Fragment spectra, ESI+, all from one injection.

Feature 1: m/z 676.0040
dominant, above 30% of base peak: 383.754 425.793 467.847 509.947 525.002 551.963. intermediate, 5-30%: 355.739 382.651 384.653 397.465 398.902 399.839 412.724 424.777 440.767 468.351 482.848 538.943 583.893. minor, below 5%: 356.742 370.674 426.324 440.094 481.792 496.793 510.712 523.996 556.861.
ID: Likely inorganic or metal-containing ion. Estimated probability 0.65. Observed at 34.3 min.

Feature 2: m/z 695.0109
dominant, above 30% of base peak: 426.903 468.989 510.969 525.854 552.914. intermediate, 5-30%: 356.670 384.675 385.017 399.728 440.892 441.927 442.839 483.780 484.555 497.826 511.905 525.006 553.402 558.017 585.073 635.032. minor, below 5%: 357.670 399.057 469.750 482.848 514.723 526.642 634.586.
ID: Likely inorganic or metal-containing ion. Estimated probability 0.65. Observed at 34.3 min.

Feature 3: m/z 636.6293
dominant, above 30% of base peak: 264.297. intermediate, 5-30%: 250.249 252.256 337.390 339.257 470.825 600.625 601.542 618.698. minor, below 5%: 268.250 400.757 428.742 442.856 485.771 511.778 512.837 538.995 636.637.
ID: The ion is C41H82NO3+. This scan alone may not settle the call. Some main peaks are unassigned, so the spectrum may be mixed. Observed at 34.3 min.

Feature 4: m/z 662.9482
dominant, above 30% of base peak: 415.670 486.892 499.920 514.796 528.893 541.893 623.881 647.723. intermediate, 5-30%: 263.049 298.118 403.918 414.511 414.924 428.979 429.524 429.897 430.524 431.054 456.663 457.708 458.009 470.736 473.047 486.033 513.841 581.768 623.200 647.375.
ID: Likely inorganic or metal-containing ion. Estimated probability 0.65. Observed at 34.3 min.

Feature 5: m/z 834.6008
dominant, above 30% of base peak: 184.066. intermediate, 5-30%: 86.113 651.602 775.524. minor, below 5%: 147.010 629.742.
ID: Tentative composition C48H85NO8P+. This scan alone may not settle the call. Observed at 34.3 min.

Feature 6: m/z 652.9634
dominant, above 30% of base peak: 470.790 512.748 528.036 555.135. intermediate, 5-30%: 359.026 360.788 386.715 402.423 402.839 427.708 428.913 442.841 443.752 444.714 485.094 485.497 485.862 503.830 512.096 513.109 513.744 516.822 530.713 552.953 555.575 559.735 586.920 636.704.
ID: Likely inorganic or metal-containing ion. This scan alone may not settle the call. Estimated probability 0.78. Observed at 34.3 min.

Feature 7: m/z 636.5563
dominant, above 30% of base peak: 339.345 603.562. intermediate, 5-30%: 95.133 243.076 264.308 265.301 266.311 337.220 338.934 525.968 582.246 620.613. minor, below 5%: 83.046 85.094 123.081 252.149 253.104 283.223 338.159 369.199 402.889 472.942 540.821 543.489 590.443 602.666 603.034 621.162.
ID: Tentative composition C39H74NO5+. Some main peaks are unassigned, so the spectrum may be mixed. Observed at 34.3 min.

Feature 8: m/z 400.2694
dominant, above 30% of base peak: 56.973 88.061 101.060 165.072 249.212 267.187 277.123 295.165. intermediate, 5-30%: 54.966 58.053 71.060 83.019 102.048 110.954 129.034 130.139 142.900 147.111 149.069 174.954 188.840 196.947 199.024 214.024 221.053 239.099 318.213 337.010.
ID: Tentative composition C21H38NO6+. This scan alone may not settle the call. Some main peaks are unassigned, so the spectrum may be mixed. Observed at 34.3 min.

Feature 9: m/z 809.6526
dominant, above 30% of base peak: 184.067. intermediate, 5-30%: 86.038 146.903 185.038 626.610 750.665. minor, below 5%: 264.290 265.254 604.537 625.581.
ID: Tentative composition C47H90N2O6P+. Some main peaks are unassigned, so the spectrum may be mixed. Observed at 34.3 min.

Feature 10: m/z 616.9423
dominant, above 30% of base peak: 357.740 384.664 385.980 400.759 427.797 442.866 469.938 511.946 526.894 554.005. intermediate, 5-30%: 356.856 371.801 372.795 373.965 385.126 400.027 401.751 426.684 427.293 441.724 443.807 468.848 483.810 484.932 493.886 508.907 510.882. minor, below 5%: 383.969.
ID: Likely inorganic or metal-containing ion. Estimated probability 0.65. Observed at 34.3 min.

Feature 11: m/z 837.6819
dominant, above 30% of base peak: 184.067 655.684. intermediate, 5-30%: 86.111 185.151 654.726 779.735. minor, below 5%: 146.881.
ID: The ion is C47H95N2NaO6P+. This scan alone may not settle the call. Observed at 34.3 min.

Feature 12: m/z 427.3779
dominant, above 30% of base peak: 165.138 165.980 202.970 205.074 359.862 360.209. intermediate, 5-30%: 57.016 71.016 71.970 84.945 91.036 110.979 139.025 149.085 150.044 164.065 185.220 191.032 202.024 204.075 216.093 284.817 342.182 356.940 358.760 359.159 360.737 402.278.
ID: The ion is C26H51O4+. This scan alone may not settle the call. Some main peaks are unassigned, so the spectrum may be mixed. Observed at 34.3 min.

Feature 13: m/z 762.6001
dominant, above 30% of base peak: 184.013 185.000 [C7H6O4P+]. intermediate, 5-30%: 186.062 286.225. minor, below 5%: 86.105 187.057 745.473 746.325.
ID: The ion is C42H85NO8P+. Likely class: Glycerophospholipids. This scan alone may not settle the call. Estimated probability 0.98. Observed at 34.3 min.

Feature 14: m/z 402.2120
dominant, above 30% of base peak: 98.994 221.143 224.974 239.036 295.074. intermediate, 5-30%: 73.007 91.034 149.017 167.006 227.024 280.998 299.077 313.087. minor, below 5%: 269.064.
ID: Likely siloxane background ion. This scan alone may not settle the call. Estimated probability 0.93. Observed at 34.3 min.

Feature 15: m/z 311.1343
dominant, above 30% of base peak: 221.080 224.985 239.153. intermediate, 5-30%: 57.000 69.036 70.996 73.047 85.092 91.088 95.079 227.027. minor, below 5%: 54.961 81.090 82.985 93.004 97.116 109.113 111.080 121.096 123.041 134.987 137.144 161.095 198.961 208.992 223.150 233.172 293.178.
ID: Likely siloxane background ion. This scan alone may not settle the call. Estimated probability 0.93. Observed at 34.3 min.

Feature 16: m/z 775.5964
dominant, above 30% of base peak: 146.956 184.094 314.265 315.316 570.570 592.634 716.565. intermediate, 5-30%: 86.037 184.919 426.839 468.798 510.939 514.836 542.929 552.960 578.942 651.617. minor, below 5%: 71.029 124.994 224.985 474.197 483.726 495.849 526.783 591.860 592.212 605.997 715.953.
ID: A weak lead: PC 34:2, C42H80NO8P, [M+NH4]+. Observed at 34.3 min.

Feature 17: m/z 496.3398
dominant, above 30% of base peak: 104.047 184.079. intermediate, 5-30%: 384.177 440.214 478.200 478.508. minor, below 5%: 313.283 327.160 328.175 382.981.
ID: Tentative composition C24H51NO7P+. This scan alone may not settle the call. Some main peaks are unassigned, so the spectrum may be mixed. Observed at 34.3 min.

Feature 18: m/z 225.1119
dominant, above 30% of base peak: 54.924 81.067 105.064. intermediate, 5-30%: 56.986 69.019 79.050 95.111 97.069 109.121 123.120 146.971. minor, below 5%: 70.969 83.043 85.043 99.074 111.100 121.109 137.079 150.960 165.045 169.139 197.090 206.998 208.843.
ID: The ion is C12H17O4+. This scan alone may not settle the call. Observed at 34.3 min.

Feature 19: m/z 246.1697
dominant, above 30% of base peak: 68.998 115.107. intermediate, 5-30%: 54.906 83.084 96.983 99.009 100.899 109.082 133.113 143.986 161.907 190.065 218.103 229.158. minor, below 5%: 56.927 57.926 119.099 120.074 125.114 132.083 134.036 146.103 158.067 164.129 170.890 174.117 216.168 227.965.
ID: Tentative composition C12H24NO4+. Some main peaks are unassigned, so the spectrum may be mixed. Observed at 34.3 min.

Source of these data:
Organism: Homo sapiens
Acquired on: Orbitrap Eclipse
Study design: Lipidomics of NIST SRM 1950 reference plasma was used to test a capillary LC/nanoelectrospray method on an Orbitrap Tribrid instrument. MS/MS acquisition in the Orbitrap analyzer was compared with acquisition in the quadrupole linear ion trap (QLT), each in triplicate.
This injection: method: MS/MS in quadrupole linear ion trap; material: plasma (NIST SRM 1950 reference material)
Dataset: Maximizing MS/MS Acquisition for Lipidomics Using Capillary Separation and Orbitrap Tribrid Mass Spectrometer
